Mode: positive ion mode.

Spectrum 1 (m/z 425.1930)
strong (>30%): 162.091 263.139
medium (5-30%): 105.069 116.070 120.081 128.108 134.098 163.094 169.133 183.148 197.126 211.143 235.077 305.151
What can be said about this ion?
Tentative composition C20H29N2O8+. A better scan would help confirm this. (p = 0.61). RT 2.9 min.
Peak assignments: m/z 105.069 C8H9+; m/z 116.070 C5H10NO2+; m/z 120.081 C8H10N+; m/z 162.091 C10H12NO+; m/z 169.133 C9H17N2O+; m/z 183.148 C10H19N2O+; m/z 211.143 C11H19N2O2+; m/z 263.139 C14H19N2O3+

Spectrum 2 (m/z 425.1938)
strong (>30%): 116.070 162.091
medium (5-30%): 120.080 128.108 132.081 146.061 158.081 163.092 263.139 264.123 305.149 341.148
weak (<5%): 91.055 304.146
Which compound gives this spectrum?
Small ions: 132.081 C9H10N+, 116.070 C5H10NO2+. No confident formula. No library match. RT 2.9 min.

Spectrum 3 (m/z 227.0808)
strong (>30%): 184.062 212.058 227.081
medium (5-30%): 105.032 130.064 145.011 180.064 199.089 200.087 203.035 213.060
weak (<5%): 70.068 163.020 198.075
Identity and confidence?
C13H11N2O2+; most likely C13H10N2O2 as [M+H]+. No structure assigned. (p = 0.88). RT 2.9 min.
Chance of each structure for C13H10N2O2 [M+H]+: C[n+]1c2cc(O)ccc2nc2c([O-])cccc21 (in silico) (0.12); none of these (0.88)
Peak assignments: m/z 105.032 C7H5O+; m/z 130.064 C9H8N+ loss of C4H3NO2; m/z 184.062 C11H8N2O+•; m/z 212.058 C12H8N2O2+•; m/z 227.081 C13H11N2O2+ precursor

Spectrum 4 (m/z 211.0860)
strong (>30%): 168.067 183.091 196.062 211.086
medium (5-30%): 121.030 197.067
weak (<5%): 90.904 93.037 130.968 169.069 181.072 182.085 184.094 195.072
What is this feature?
C13H11N2O+; most likely C13H10N2O as [M+H]+. No structure assigned. A better scan would help confirm this. (p = 0.85). RT 3.1 min.
Chance of each structure: Pyocyanin, C[n+]1c2ccccc2nc2c([O-])cccc21 as [M+H]+ (0.25); C[n+]1c2ccccc2nc2cc(O)ccc21 as [M]+ (0.06); none of these (0.69)
Peak assignments: m/z 168.067 C11H8N2+•; m/z 183.091 C12H11N2+ loss of CO; m/z 196.062 C12H8N2O+•; m/z 211.086 C13H11N2O+ precursor

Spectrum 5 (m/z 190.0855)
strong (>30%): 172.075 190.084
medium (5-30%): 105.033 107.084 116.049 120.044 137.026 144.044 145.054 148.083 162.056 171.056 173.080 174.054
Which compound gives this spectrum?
C11H12NO2+; most likely C11H11NO2 as [M+H]+. No structure assigned. (p = 0.90). RT 3.1 min.
Chance of each structure for C11H11NO2 [M+H]+: 2-(1-hydroxyethyl)-1H-quinolin-4-one, CC(O)c1cc(=O)c2ccccc2[nH]1 (0.06); Indole-3-propionic acid, O=C(O)CCc1c[nH]c2ccccc12 (0.04); none of these (0.90)
Peak assignments: m/z 105.033 C7H5O+ loss of C4H7NO; m/z 107.084 C8H11+ loss of C3HNO2; m/z 116.049 C8H6N+ loss of C3H6O2; m/z 120.044 C7H6NO+ loss of C4H6O; m/z 144.044 C9H6NO+ loss of C2H6O; m/z 172.075 C11H10NO+ loss of H2O; m/z 174.054 C10H8NO2+ loss of CH4; m/z 190.084 C11H12NO2+ precursor

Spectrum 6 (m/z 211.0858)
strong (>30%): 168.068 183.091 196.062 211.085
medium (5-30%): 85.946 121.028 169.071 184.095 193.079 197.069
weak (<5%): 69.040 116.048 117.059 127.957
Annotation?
[M+H]+ of C13H10N2O, probably Pyocyanin, C[n+]1c2ccccc2nc2c([O-])cccc21. Likely class: Diazanaphthalenes. (p = 0.88). RT 3.1 min.
Chance of each structure for C13H10N2O [M+H]+: Pyocyanin, C[n+]1c2ccccc2nc2c([O-])cccc21 (0.88); none of these (0.12)
Peak assignments: m/z 168.068 C11H8N2+•; m/z 183.091 C12H11N2+ loss of CO; m/z 196.062 C12H8N2O+•; m/z 197.069 C12H9N2O+ loss of CH2; m/z 211.085 C13H11N2O+ precursor

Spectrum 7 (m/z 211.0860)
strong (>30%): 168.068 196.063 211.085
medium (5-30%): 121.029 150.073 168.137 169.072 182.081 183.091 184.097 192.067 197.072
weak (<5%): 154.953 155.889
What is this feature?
C13H11N2O+; most likely C13H10N2O as [M+H]+. No structure assigned. A better scan would help confirm this. (p = 0.84). RT 3.2 min.
Chance of each structure: Pyocyanin, C[n+]1c2ccccc2nc2c([O-])cccc21 as [M+H]+ (0.25); C[n+]1c2ccccc2nc2cc(O)ccc21 as [M]+ (0.06); none of these (0.69)
Peak assignments: m/z 168.068 C11H8N2+•; m/z 183.091 C12H11N2+ loss of CO; m/z 196.063 C12H8N2O+•; m/z 211.085 C13H11N2O+ precursor

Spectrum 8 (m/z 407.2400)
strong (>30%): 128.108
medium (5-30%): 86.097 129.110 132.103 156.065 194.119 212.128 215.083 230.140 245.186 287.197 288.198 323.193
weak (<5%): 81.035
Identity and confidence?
Tentative composition C18H35N2O8+. A better scan would help confirm this. RT 3.3 min.

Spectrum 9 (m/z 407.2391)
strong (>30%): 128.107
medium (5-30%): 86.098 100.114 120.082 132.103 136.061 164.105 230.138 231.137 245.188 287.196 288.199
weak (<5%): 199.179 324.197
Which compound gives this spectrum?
C18H35N2O8+; most likely C18H34N2O8 as [M+H]+. No structure assigned. A better scan would help confirm this. (p = 0.72). RT 3.3 min.
Peak assignments: m/z 128.107 C7H14NO+; m/z 136.061 C4H10NO4+; m/z 199.179 C11H23N2O+; m/z 230.138 C11H20NO4+; m/z 231.137 C15H19O2+; m/z 245.188 C17H25O+; m/z 287.196 C14H27N2O4+

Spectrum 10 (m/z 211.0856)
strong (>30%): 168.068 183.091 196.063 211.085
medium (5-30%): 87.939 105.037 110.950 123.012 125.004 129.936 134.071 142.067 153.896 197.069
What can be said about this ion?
C13H11N2O+; most likely C13H10N2O as [M+H]+. No structure assigned. A better scan would help confirm this. (p = 0.91). RT 3.3 min.
Chance of each structure for C13H10N2O [M+H]+: Pyocyanin, C[n+]1c2ccccc2nc2c([O-])cccc21 (0.35); none of these (0.65)
Peak assignments: m/z 168.068 C11H8N2+•; m/z 183.091 C12H11N2+ loss of CO; m/z 196.063 C12H8N2O+•; m/z 197.069 C12H9N2O+ loss of CH2; m/z 211.085 C13H11N2O+ precursor

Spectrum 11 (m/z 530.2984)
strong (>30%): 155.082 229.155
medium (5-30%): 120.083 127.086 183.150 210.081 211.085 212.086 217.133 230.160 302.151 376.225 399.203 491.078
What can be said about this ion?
Tentatively CCC(C)C(NC(=O)C1CCCN1C(=O)CNC(=O)C1CCCN1C(=O)C(N)Cc1ccccc1)C(=O)O or a related isomer (C27H39N5O6, [M+H]+). Likely class: Polypeptides. A better scan would help confirm this. (p = 0.51). RT 3.4 min.
Chance of each structure for C27H39N5O6 [M+H]+: CCC(C)C(NC(=O)C1CCCN1C(=O)CNC(=O)C1CCCN1C(=O)C(N)Cc1ccccc1)C(=O)O (0.29); CC(C)CC(NC(=O)C1CCCN1C(=O)CNC(=O)C1CCCN1C(=O)C(N)Cc1ccccc1)C(=O)O (in silico) (0.07); CCC(C)C(NC(=O)C1CCCN1C(=O)C(Cc1ccccc1)NC(=O)C1CCCN1C(=O)CN)C(=O)O (0.03); none of these (0.61)
Peak assignments: m/z 127.086 C6H11N2O+; m/z 155.082 C7H11N2O2+; m/z 183.150 C10H19N2O+; m/z 211.085 C13H11N2O+; m/z 212.086 C5H14N3O6+; m/z 217.133 C13H17N2O+; m/z 229.155 C14H19N3+•; m/z 376.225 C25H30NO2+

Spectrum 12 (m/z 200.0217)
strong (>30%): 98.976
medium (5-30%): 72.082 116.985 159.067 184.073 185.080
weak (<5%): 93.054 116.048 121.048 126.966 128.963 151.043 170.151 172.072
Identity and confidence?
Reads as calcium adduct ion (CaC6H10NO4+). (p = 0.62). RT 3.5 min.

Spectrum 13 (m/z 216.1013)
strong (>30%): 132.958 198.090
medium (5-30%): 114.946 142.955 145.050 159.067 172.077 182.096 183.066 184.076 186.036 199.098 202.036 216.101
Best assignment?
Ion formula C13H14NO2+; adduct and structure open. A better scan would help confirm this. RT 3.6 min.

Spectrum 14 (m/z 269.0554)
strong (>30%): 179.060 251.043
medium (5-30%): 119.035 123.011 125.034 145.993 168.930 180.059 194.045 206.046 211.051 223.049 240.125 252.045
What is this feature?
[M+H]+ of C14H8N2O4, probably Phenazine-1,6-dicarboxylic acid, O=C(O)c1cccc2nc3c(C(=O)O)cccc3nc12. Likely class: Diazanaphthalenes. (p = 0.75). RT 3.6 min.
Chance of each structure for C14H8N2O4 [M+H]+: Phenazine-1,6-dicarboxylic acid, O=C(O)c1cccc2nc3c(C(=O)O)cccc3nc12 (0.75); none of these (0.25)
Peak assignments: m/z 179.060 C12H7N2+ loss of C2H2O4; m/z 223.049 C13H7N2O2+ loss of CH2O2

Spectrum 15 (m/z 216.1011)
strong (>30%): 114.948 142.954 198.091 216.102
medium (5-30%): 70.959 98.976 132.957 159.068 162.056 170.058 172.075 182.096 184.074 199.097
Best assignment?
C13H14NO2+; most likely C13H13NO2 as [M+H]+. No structure assigned. RT 3.6 min.

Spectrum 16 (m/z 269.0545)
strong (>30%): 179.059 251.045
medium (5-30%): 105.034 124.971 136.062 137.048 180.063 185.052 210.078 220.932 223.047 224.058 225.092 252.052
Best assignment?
Tentatively Phenazine-1,6-dicarboxylic acid, O=C(O)c1cccc2nc3c(C(=O)O)cccc3nc12 or a related isomer (C14H8N2O4, [M+H]+). A better scan would help confirm this. (p = 0.57). RT 3.6 min.
Chance of each structure for C14H8N2O4 [M+H]+: Phenazine-1,6-dicarboxylic acid, O=C(O)c1cccc2nc3c(C(=O)O)cccc3nc12 (0.18); phenazine-1,4-dicarboxylic acid, O=C(O)c1ccc(C(=O)O)c2nc3ccccc3nc12 (0.04); phenazine-1,8-dicarboxylic acid, O=C(O)c1ccc2nc3cccc(C(=O)O)c3nc2c1 (0.04); phenazine-1,9-dicarboxylic acid, O=C(O)c1cccc2nc3cccc(C(=O)O)c3nc12 (0.03); none of these (0.71)
Peak assignments: m/z 179.059 C12H7N2+ loss of C2H2O4; m/z 252.052 C14H8N2O3+•

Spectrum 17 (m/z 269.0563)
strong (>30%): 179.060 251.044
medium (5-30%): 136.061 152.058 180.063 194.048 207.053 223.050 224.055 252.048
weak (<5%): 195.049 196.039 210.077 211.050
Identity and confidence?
[M+H]+ of C14H8N2O4, probably Phenazine-1,6-dicarboxylic acid, O=C(O)c1cccc2nc3c(C(=O)O)cccc3nc12. Likely class: Diazanaphthalenes. (p = 0.77). RT 3.7 min.
Chance of each structure for C14H8N2O4 [M+H]+: Phenazine-1,6-dicarboxylic acid, O=C(O)c1cccc2nc3c(C(=O)O)cccc3nc12 (0.77); none of these (0.23)
Peak assignments: m/z 179.060 C12H7N2+ loss of C2H2O4; m/z 211.050 C12H7N2O2+ loss of C2H2O2; m/z 223.050 C13H7N2O2+ loss of CH2O2

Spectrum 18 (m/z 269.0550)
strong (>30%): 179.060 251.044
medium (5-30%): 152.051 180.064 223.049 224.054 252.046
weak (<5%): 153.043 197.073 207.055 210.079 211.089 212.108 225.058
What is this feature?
[M+H]+ of C14H8N2O4, probably Phenazine-1,6-dicarboxylic acid, O=C(O)c1cccc2nc3c(C(=O)O)cccc3nc12. Likely class: Diazanaphthalenes. (p = 0.78). RT 3.7 min.
Chance of each structure for C14H8N2O4 [M+H]+: Phenazine-1,6-dicarboxylic acid, O=C(O)c1cccc2nc3c(C(=O)O)cccc3nc12 (0.78); none of these (0.22)
Peak assignments: m/z 179.060 C12H7N2+ loss of C2H2O4; m/z 223.049 C13H7N2O2+ loss of CH2O2

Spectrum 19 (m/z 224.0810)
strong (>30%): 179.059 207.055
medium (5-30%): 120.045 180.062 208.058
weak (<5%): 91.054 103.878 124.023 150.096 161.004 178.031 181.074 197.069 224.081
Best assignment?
[M+H]+ of C13H9N3O, probably phenazine-1-carboxamide, NC(=O)c1cccc2nc3ccccc3nc12. Likely class: Diazanaphthalenes. A better scan would help confirm this. (p = 0.88). RT 3.8 min.
Chance of each structure for C13H9N3O [M+H]+: phenazine-1-carboxamide, NC(=O)c1cccc2nc3ccccc3nc12 (0.88); none of these (0.12)
Peak assignments: m/z 120.045 C7H6NO+; m/z 179.059 C12H7N2+ loss of CH3NO; m/z 197.069 C12H9N2O+ loss of HCN; m/z 207.055 C13H7N2O+ loss of NH3; m/z 224.081 C13H10N3O+ precursor

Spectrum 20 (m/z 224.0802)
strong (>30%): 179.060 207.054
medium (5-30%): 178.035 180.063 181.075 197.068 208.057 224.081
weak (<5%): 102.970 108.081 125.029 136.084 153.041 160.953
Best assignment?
[M+H]+ of C13H9N3O, probably phenazine-1-carboxamide, NC(=O)c1cccc2nc3ccccc3nc12. A better scan would help confirm this. (p = 0.73). RT 3.8 min.
Chance of each structure for C13H9N3O [M+H]+: phenazine-1-carboxamide, NC(=O)c1cccc2nc3ccccc3nc12 (0.73); none of these (0.27)
Peak assignments: m/z 179.060 C12H7N2+ loss of CH3NO; m/z 181.075 C12H9N2+ loss of HNCO; m/z 207.054 C13H7N2O+ loss of NH3; m/z 224.081 C13H10N3O+ precursor

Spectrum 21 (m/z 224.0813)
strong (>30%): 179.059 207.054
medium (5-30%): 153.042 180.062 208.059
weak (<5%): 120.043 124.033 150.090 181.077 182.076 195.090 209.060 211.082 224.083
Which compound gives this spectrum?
[M+H]+ of C13H9N3O, probably phenazine-1-carboxamide, NC(=O)c1cccc2nc3ccccc3nc12. Likely class: Diazanaphthalenes. A better scan would help confirm this. (p = 0.73). RT 3.8 min.
Chance of each structure for C13H9N3O [M+H]+: phenazine-1-carboxamide, NC(=O)c1cccc2nc3ccccc3nc12 (0.73); none of these (0.27)
Peak assignments: m/z 179.059 C12H7N2+ loss of CH3NO; m/z 207.054 C13H7N2O+ loss of NH3; m/z 224.083 C13H10N3O+ precursor

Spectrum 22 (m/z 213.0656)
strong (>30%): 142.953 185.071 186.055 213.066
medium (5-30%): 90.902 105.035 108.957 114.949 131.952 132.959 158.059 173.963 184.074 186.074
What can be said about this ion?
Tentatively 2-Amino-3H-phenoxazin-3-one, Nc1cc2nc3ccccc3oc-2cc1=O (C12H8N2O2, [M+H]+). (p = 0.58). RT 4.0 min.
Chance of each structure for C12H8N2O2 [M+H]+: 2-Amino-3H-phenoxazin-3-one, Nc1cc2nc3ccccc3oc-2cc1=O (0.58); 6-aminophenoxazin-3-one, Nc1cccc2nc3ccc(=O)cc-3oc12 (0.05); none of these (0.37)
Peak assignments: m/z 158.059 C10H8NO+ loss of C2HNO; m/z 185.071 C11H9N2O+ loss of CO; m/z 186.055 C11H8NO2+ loss of HCN; m/z 213.066 C12H9N2O2+ precursor

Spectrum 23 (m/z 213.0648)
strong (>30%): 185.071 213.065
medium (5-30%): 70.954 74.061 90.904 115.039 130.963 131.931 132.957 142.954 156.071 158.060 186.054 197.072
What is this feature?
Tentatively 2-Amino-3H-phenoxazin-3-one, Nc1cc2nc3ccccc3oc-2cc1=O (C12H8N2O2, [M+H]+). Likely class: Benzoxazines. (p = 0.58). RT 4.0 min.
Chance of each structure for C12H8N2O2 [M+H]+: 2-Amino-3H-phenoxazin-3-one, Nc1cc2nc3ccccc3oc-2cc1=O (0.58); 6-aminophenoxazin-3-one, Nc1cccc2nc3ccc(=O)cc-3oc12 (0.04); none of these (0.38)
Peak assignments: m/z 158.060 C10H8NO+ loss of C2HNO; m/z 185.071 C11H9N2O+ loss of CO; m/z 186.054 C11H8NO2+ loss of HCN; m/z 213.065 C12H9N2O2+ precursor

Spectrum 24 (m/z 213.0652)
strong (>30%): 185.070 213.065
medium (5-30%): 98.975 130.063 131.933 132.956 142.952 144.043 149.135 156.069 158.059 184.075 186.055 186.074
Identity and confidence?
Tentatively 2-Amino-3H-phenoxazin-3-one, Nc1cc2nc3ccccc3oc-2cc1=O (C12H8N2O2, [M+H]+). Likely class: Benzoxazines. (p = 0.63). RT 4.0 min.
Chance of each structure for C12H8N2O2 [M+H]+: 2-Amino-3H-phenoxazin-3-one, Nc1cc2nc3ccccc3oc-2cc1=O (0.63); 6-aminophenoxazin-3-one, Nc1cccc2nc3ccc(=O)cc-3oc12 (0.08); 1,10-Phenanthroline-4,7-diol, O=c1cc[nH]c2c1ccc1c(=O)cc[nH]c12 (0.05); none of these (0.24)
Peak assignments: m/z 144.043 C9H6NO+ loss of C3H3NO; m/z 158.059 C10H8NO+ loss of C2HNO; m/z 185.070 C11H9N2O+ loss of CO; m/z 186.055 C11H8NO2+ loss of HCN; m/z 213.065 C12H9N2O2+ precursor

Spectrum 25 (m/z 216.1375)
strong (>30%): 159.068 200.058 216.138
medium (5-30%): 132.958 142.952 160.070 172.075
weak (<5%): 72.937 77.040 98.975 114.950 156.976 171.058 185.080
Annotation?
C14H18NO+; most likely C14H17NO as [M+H]+. No structure assigned. A better scan would help confirm this. (p = 0.91). RT 4.3 min.
Chance of each structure for C14H17NO [M+H]+: Pseudane V, CCCCCc1cc(=O)c2ccccc2[nH]1 (0.22); 2-isopentylquinoline-4-one, CC(C)CCc1cc(=O)c2ccccc2[nH]1 (0.03); none of these (0.75)
Peak assignments: m/z 159.068 C10H9NO+•; m/z 172.075 C11H10NO+ loss of C3H8; m/z 216.138 C14H18NO+ precursor

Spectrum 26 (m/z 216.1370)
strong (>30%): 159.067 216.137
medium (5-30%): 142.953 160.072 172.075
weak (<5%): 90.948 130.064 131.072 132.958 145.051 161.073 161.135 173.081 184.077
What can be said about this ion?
Tentatively Pseudane V, CCCCCc1cc(=O)c2ccccc2[nH]1 (C14H17NO, [M+H]+). Likely class: Quinolines and derivatives. (p = 0.53). RT 4.3 min.
Chance of each structure for C14H17NO [M+H]+: Pseudane V, CCCCCc1cc(=O)c2ccccc2[nH]1 (0.53); 2-isopentylquinoline-4-one, CC(C)CCc1cc(=O)c2ccccc2[nH]1 (0.10); none of these (0.37)
Peak assignments: m/z 159.067 C10H9NO+•; m/z 172.075 C11H10NO+ loss of C3H8; m/z 216.137 C14H18NO+ precursor

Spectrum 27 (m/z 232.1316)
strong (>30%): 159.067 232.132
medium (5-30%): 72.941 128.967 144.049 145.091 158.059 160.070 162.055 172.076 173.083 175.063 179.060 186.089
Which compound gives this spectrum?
C14H18NO2+; most likely C14H17NO2 as [M+H]+. No structure assigned. (p = 0.81). RT 4.3 min.
Peak assignments: m/z 158.059 C10H8NO+ loss of C4H10O; m/z 159.067 C10H9NO+•; m/z 162.055 C9H8NO2+ loss of C5H10; m/z 172.076 C11H10NO+ loss of C3H8O; m/z 173.083 C11H11NO+•; m/z 232.132 C14H18NO2+ precursor

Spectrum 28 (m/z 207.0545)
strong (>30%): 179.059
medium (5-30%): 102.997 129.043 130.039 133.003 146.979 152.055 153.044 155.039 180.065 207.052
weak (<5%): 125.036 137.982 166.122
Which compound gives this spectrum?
Tentatively phenazine-1-carboxylic acid, O=C(O)c1cccc2nc3ccccc3nc12 (C13H8N2O2, [M+H-H2O]+). A better scan would help confirm this. (p = 0.62). RT 4.4 min.
Chance of each structure for C13H8N2O2 [M+H-H2O]+: phenazine-1-carboxylic acid, O=C(O)c1cccc2nc3ccccc3nc12 (0.62); phenazin-1-yl formate, O=COc1cccc2nc3ccccc3nc12 (0.09); none of these (0.29)
Peak assignments: m/z 179.059 C12H7N2+ loss of CO

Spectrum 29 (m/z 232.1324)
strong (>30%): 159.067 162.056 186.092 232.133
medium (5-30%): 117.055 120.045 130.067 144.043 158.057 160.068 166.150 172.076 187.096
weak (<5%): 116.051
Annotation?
C14H18NO2+; most likely C14H17NO2 as [M+H]+. No structure assigned. A better scan would help confirm this. (p = 0.93). RT 4.4 min.
Chance of each structure for C14H17NO2 [M+H]+: 1-hydroxy-2-pentylquinolin-4-one, CCCCCc1cc(=O)c2ccccc2n1O (0.45); none of these (0.55)
Peak assignments: m/z 144.043 C9H6NO+ loss of C5H12O; m/z 159.067 C10H9NO+•; m/z 172.076 C11H10NO+ loss of C3H8O; m/z 186.092 C12H12NO+ loss of C2H6O; m/z 232.133 C14H18NO2+ precursor

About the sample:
Sample origin: Pseudomonas aeruginosa
Instrument: impact
Strain: PAO1
Time: 72 h
Setting: static 24-well plate, 37 C
Porcine gastric mucin % w/v: 0.5
Medium: SCFM3 artificial sputum medium
Dataset: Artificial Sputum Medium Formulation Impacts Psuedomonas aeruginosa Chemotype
Keywords: artificial sputum medium, ASM, Biofilm
Repository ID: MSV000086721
